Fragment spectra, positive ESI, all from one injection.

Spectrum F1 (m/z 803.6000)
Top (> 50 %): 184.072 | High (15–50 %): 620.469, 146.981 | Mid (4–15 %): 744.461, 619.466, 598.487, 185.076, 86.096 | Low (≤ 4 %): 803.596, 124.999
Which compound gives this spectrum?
Likely the lipid PC 36:2;O (C44H84NO9P, [M+H]+). What was isolated is the M+1 isotope of that ion. The spectrum may be mixed. RT 10.1 min. Collision energy 27.

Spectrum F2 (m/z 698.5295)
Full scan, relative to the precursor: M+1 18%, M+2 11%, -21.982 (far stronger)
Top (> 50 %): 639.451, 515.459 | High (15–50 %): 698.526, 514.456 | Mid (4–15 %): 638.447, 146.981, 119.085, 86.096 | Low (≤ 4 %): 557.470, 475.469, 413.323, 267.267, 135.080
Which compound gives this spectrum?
Losses from the precursor: C3H9N to 639.451. [M+Na]+ of SM 32:1;O2, C37H75N2O6P. What was isolated is the M+1 isotope of that ion. RT 10.0 min. Collision energy 27.

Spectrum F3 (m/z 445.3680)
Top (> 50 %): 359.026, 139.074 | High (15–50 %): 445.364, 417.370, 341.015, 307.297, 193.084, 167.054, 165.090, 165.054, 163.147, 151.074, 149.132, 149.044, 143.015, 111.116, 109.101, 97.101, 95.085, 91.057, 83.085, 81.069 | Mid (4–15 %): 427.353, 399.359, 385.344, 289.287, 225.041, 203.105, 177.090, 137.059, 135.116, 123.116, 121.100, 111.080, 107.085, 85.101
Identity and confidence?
Fragment formulas: 417.370 C28H49O2+, 307.297 C21H39O+, 165.090 C10H13O2+, 139.074 C8H11O2+, 97.101 C7H13+, 95.085 C7H11+. C29H49O3+; most likely C29H48O3 as [M+H]+. No structure assigned. The spectrum may be mixed. RT 10.3 min. Collision energy 27.
Structure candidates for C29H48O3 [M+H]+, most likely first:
  CCCCCCCCCCCCCCCCCCC=CC(=O)c1ccc(OC)c(OC)c1 (in silico) 0.10
  CC(=CC(=O)c1c(C)c(O)c(C)c(C)c1O)CCCC(C)CCCC(C)CCCC(C)C 0.07
  something else 0.83

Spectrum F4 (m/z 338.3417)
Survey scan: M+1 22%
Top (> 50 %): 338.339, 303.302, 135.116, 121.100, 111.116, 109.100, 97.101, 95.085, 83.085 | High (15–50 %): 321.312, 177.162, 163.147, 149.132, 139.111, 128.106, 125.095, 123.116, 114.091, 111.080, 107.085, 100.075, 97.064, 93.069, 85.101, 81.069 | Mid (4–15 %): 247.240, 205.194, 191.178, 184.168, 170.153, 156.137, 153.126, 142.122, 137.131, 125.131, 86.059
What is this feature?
Losses from the precursor: NH3 to 321.312, H2O + NH3 to 303.302. Fragments: 97.101 C7H13+, 83.085 C6H11+. C22H44NO+; most likely C22H43NO as [M+H]+. No structure assigned. Likely class: Fatty Acyls. RT 10.2 min. Collision energy 27.

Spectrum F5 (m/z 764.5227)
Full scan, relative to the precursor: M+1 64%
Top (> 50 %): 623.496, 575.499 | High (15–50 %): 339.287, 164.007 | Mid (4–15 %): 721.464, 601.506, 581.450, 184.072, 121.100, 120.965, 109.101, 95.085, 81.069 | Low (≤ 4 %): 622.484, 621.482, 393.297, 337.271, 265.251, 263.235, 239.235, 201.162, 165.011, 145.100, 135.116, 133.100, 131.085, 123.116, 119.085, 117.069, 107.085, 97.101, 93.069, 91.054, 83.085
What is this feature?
Likely the lipid PE 36:3 (C41H76NO8P, [M+Na]+). Another ion of the same compound would help confirm this. RT 10.4 min. Collision energy 27.

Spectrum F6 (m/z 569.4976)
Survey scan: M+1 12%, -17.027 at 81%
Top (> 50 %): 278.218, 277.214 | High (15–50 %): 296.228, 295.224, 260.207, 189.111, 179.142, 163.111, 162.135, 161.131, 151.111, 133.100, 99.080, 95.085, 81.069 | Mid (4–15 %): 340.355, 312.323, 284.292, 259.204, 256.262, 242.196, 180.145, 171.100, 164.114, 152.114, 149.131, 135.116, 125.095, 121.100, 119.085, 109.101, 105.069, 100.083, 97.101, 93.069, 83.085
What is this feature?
Small ions: 163.111 C11H15O+, 161.131 C12H17+, 151.111 C10H15O+, 99.080 C6H11O+, 95.085 C7H11+. RT 10.4 min. Collision energy 27.

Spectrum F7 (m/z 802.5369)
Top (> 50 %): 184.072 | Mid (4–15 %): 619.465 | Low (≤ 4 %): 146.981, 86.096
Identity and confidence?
Best ion formula, uncertain: C44H78NNaO8P+. Likely class: Glycerophospholipids. The spectrum may be mixed. RT 10.4 min. Collision energy 27.

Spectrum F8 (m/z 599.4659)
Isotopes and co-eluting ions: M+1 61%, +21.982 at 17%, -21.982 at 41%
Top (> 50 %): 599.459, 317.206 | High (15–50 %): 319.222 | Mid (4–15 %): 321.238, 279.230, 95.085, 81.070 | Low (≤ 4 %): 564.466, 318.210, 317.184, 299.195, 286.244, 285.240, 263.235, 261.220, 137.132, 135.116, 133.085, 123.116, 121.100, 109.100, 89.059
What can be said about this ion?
C36H64NaO5+; most likely C36H64O5 as [M+Na]+. No structure assigned. Another ion of the same compound would help confirm this. RT 10.0 min. Collision energy 27.

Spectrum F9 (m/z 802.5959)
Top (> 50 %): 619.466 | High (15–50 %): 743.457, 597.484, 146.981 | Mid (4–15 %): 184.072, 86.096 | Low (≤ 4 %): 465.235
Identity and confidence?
Likely the lipid PC 36:2;O (C44H84NO9P, [M+H]+). A better scan would help confirm this. The spectrum may be mixed. RT 9.9 min. Collision energy 27.

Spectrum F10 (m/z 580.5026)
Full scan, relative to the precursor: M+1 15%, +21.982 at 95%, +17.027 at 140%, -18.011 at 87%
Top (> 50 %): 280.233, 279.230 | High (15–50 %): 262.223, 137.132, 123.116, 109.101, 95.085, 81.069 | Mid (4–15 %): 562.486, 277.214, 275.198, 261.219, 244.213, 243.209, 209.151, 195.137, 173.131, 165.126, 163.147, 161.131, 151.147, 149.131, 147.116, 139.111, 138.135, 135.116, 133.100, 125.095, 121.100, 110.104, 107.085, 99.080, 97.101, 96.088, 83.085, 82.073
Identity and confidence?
C36H67O5+; most likely C36H66O5 as [M+H]+. No structure assigned. Likely class: Fatty Acyls. What was isolated is the M+1 isotope of that ion. RT 10.2 min. Collision energy 27.

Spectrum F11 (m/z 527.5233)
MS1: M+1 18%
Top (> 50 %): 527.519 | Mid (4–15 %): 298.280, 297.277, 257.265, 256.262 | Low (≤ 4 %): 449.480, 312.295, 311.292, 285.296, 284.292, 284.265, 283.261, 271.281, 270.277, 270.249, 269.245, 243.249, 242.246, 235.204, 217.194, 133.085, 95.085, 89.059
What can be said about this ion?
Best ion formula, uncertain: C33H68NO3+. What was isolated is the M+1 isotope of that ion. RT 10.3 min. Collision energy 27.

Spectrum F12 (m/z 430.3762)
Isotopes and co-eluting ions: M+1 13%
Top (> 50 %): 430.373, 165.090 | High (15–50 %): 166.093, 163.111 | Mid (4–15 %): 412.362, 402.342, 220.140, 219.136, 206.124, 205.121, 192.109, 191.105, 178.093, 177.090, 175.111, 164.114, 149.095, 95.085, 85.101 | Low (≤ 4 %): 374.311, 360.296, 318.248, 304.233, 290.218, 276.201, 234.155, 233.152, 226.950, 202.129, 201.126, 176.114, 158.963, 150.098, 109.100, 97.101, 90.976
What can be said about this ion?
Ion formula C29H49O2+; adduct and structure open. Likely class: Prenol lipids. What was isolated is the M+1 isotope of that ion. RT 10.2 min. Collision energy 27.

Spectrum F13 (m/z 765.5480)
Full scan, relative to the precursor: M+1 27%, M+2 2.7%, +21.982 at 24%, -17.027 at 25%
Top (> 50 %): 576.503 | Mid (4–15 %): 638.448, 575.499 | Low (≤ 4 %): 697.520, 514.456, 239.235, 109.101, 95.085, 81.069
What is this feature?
Ion formula C40H79NO10P+; adduct and structure open. What was isolated is the M+1 isotope of that ion. RT 10.1 min. Collision energy 27.

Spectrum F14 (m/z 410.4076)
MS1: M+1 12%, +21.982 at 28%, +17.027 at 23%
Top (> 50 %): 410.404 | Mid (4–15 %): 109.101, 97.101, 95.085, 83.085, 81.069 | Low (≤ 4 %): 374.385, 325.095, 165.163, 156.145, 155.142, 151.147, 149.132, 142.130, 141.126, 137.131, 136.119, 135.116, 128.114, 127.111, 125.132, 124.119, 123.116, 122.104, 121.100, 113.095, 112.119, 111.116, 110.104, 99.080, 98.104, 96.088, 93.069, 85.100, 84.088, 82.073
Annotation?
Losses from the precursor: 2 H2O to 374.385. C27H53O2+; most likely C27H52O2 as [M+H]+. No structure assigned. What was isolated is the M+1 isotope of that ion. RT 10.0 min. Collision energy 27.

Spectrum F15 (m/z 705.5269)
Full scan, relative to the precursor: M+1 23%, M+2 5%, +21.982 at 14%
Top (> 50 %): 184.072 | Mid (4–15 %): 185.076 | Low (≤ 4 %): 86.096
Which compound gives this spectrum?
[M+H]+ of PC 30:1, C38H74NO8P. What was isolated is the M+1 isotope of that ion. RT 10.2 min. Collision energy 27.

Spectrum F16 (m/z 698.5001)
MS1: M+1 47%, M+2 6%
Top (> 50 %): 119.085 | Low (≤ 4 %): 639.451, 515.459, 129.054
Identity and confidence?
Best ion formula, uncertain: C42H68NO7+. RT 10.2 min. Collision energy 27.
Structure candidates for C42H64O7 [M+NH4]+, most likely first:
  CCCCCCCCCCCCCCCCCC(=O)OCC(O)C1OC(c2ccc(C)c(C)c2)OC2COC(c3ccc(C)c(C)c3)OC21 0.33
  something else 0.67

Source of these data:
Organism or sample type: Helicoverpa armigera
Acquired on: Thermo Fusion Tribrid Orbitrap
Study design: Helicoverpa armigera larvae were fed an artificial diet with or without a recombinant Capsicum annuum protease inhibitor (rCanPI-7). Whole larvae were sampled at early, mid and late response times for lipidomics to study metabolic and lipid adaptation to dietary protease inhibitor stress.
Medium: artificial diet
Time: late response (48 h)
Method: positive mode
Treatment: artificial diet (control)
Material: whole larvae
Project: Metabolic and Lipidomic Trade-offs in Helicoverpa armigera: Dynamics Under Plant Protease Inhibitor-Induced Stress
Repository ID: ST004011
